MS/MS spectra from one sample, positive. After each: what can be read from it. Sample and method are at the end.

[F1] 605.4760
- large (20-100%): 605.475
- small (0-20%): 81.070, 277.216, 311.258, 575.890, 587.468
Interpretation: Ion formula probably C37H65O6+. A better scan would help confirm this. Estimated probability 0.74. Retention time: 5.0 min. Energy setting: 35.
Assigned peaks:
m/z 605.475 precursor
m/z 587.468 C37H63O5+ (H2O lost)
m/z 311.258 C19H35O3+
m/z 277.216 C18H29O2+
m/z 81.070 C6H9+

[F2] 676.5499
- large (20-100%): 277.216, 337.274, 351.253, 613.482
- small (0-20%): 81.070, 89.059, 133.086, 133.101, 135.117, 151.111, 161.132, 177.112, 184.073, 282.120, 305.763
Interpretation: Ion formula probably C41H74NO6+. Retention time: 5.1 min. Energy setting: 35.
Assigned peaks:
m/z 613.482 C39H65O5+ (C2H9NO lost)
m/z 351.253 C21H35O4+
m/z 337.274 C21H37O3+
m/z 277.216 C18H29O2+
m/z 184.073 C9H12O4+•
m/z 151.111 C10H15O+
m/z 81.070 C6H9+

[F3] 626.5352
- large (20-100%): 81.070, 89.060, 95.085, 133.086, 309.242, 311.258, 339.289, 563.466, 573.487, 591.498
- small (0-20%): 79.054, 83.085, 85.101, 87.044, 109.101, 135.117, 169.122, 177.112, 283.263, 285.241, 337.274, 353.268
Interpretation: Likely formula C37H68O6 ([M+NH4]+, ion C37H72NO6+). Estimated probability 0.94. The spectrum may be mixed. Retention time: 5.0 min. Energy setting: 35.
Assigned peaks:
m/z 591.498 C37H67O5+ (H2O + NH3 lost)
m/z 573.487 C37H65O4+ (2 H2O + NH3 lost)
m/z 563.466 C35H63O5+ (C2H9NO lost)
m/z 353.268 C21H37O4+
m/z 339.289 C21H39O3+
m/z 337.274 C21H37O3+
m/z 311.258 C19H35O3+
m/z 309.242 C19H33O3+
m/z 285.241 C17H33O3+
m/z 283.263 C18H35O2+
m/z 169.122 C10H17O2+
m/z 135.117 C10H15+
m/z 109.101 C8H13+
m/z 95.085 C7H11+
m/z 87.044 C4H7O2+
m/z 85.101 C6H13+
m/z 83.085 C6H11+
m/z 81.070 C6H9+
m/z 79.054 C6H7+

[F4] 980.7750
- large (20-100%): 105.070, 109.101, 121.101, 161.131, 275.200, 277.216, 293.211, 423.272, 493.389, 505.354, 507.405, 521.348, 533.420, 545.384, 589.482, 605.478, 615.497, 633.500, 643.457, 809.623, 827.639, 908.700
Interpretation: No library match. Formula: undetermined. Low-mass fragments fit 121.101 C9H13+, 109.101 C8H13+, 105.070 C8H9+. Retention time: 5.1 min. Energy setting: 35.

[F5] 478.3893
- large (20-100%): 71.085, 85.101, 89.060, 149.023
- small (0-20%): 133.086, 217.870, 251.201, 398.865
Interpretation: Ion formula probably C29H52NO4+. A better scan would help confirm this. Estimated probability 0.84. Retention time: 5.1 min. Energy setting: 35.
Assigned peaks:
m/z 149.023 C8H5O3+
m/z 85.101 C6H13+
m/z 71.085 C5H11+

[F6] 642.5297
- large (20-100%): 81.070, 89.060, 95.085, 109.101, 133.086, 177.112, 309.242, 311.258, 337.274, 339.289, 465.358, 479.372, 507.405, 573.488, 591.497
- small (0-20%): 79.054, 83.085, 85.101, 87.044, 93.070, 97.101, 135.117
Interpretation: Ion formula probably C37H72NO7+. Estimated probability 0.56. The spectrum may be mixed. Retention time: 5.0 min. Energy setting: 35.
Assigned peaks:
m/z 339.289 C21H39O3+
m/z 337.274 C21H37O3+
m/z 311.258 C19H35O3+
m/z 309.242 C19H33O3+
m/z 135.117 C10H15+
m/z 109.101 C8H13+
m/z 97.101 C7H13+
m/z 95.085 C7H11+
m/z 93.070 C7H9+
m/z 87.044 C4H7O2+
m/z 85.101 C6H13+
m/z 83.085 C6H11+
m/z 81.070 C6H9+
m/z 79.054 C6H7+

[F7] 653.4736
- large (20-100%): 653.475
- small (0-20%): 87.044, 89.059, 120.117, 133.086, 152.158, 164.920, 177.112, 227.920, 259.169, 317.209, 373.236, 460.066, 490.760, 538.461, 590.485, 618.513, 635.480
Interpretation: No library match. Formula: undetermined. Low-mass fragments fit 89.059 C4H9O2+, 87.044 C4H7O2+. The spectrum may be mixed. Retention time: 5.0 min. Energy setting: 35.

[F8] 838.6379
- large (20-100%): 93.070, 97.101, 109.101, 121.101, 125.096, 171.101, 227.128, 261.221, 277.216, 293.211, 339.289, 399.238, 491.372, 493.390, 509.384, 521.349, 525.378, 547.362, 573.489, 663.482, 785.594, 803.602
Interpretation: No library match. Formula: undetermined. Neutral losses: H2O + NH3 to 803.602. Low-mass fragments fit 171.101 C9H15O3+, 125.096 C8H13O+, 121.101 C9H13+, 109.101 C8H13+, 97.101 C7H13+, 93.070 C7H9+. Retention time: 5.1 min. Energy setting: 35.

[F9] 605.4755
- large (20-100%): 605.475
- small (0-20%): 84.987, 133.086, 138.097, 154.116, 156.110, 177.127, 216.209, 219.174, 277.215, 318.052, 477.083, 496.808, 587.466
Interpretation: Ion formula probably C37H65O6+. A better scan would help confirm this. Estimated probability 0.74. Retention time: 5.1 min. Energy setting: 35.
Assigned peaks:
m/z 605.475 precursor
m/z 587.466 C37H63O5+ (H2O lost)
m/z 277.215 C18H29O2+
m/z 219.174 C15H23O+
m/z 177.127 C12H17O+

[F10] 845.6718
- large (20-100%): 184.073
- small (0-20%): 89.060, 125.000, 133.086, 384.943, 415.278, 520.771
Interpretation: Ion formula probably C47H94N2O8P+. Estimated probability 0.51. Retention time: 5.1 min. Energy setting: 35.
Assigned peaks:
m/z 184.073 C5H15NO4P+

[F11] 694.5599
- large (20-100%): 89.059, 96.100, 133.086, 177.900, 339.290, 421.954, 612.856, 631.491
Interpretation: Ion formula probably C41H76NO7+. Another ion of the same compound would help confirm this. Estimated probability 0.61. Retention time: 5.0 min. Energy setting: 35.
Assigned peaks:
m/z 631.491 C39H67O6+ (C2H9NO lost)
m/z 339.290 C21H39O3+

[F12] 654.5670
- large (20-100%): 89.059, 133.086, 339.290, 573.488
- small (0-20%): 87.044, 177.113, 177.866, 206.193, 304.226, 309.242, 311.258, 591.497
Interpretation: Ion formula probably C39H76NO6+. A better scan would help confirm this. Estimated probability 0.74. Retention time: 5.1 min. Energy setting: 35.
Assigned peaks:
m/z 591.497 C37H67O5+ (C2H9NO lost)
m/z 573.488 C37H65O4+ (C2H11NO2 lost)
m/z 339.290 C21H39O3+
m/z 311.258 C19H35O3+
m/z 309.242 C19H33O3+
m/z 304.226 C19H30NO2+
m/z 87.044 C4H7O2+

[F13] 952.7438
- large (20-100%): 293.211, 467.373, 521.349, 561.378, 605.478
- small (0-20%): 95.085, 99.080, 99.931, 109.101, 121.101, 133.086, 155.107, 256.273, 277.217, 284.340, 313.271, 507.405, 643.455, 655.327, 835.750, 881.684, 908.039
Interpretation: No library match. Formula: undetermined. Low-mass fragments fit 155.107 C9H15O2+, 121.101 C9H13+, 109.101 C8H13+, 99.080 C6H11O+, 95.085 C7H11+. Retention time: 5.0 min. Energy setting: 35.

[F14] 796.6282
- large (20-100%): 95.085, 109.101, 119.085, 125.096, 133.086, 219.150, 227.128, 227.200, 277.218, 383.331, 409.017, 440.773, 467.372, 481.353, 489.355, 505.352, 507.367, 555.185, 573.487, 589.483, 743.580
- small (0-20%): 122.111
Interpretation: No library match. Formula: undetermined. Low-mass fragments fit 125.096 C8H13O+, 119.085 C9H11+, 109.101 C8H13+, 95.085 C7H11+. Retention time: 5.0 min. Energy setting: 35.

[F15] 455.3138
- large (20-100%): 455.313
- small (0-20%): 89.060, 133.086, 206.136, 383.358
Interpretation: Ion formula probably C27H44NaO4+. Another ion of the same compound would help confirm this. Estimated probability 0.81. Retention time: 5.0 min. Energy setting: 35.

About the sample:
Source: Homo sapiens
Acquired on: Obitrap ID-X Tribrid
Sample: time: 2-10 days (fresh, pre-placement); method: reversed-phase C18, positive ESI, lipidomics; clinical group: deceased body donor; decomposition stage: Fresh; material: tibial bone
Study: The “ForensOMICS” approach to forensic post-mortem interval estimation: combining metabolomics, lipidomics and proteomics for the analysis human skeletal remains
